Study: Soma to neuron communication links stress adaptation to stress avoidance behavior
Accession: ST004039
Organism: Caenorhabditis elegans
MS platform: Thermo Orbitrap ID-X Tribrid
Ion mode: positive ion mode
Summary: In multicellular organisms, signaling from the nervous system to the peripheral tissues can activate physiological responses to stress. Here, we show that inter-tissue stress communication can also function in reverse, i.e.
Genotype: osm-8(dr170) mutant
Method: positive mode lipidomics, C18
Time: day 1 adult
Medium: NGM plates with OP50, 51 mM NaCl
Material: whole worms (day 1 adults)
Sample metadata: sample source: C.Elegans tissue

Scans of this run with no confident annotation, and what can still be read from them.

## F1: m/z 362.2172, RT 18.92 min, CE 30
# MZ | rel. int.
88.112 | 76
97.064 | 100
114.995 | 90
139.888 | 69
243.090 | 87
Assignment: Best ion formula, uncertain: C17H32NO7+. This scan alone may not settle the call. Some main peaks are unassigned, so the spectrum may be mixed.

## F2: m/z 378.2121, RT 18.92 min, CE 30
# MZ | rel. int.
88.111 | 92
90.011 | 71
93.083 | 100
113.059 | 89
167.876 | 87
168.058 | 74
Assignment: Ion formula C17H32NO8+; adduct and structure open. This scan alone may not settle the call.

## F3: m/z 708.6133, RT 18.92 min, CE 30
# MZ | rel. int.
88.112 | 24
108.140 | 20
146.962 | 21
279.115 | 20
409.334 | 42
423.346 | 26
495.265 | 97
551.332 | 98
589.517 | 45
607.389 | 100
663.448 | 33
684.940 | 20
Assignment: Ion formula C43H82NO6+; adduct and structure open. This scan alone may not settle the call. Some main peaks are unassigned, so the spectrum may be mixed.
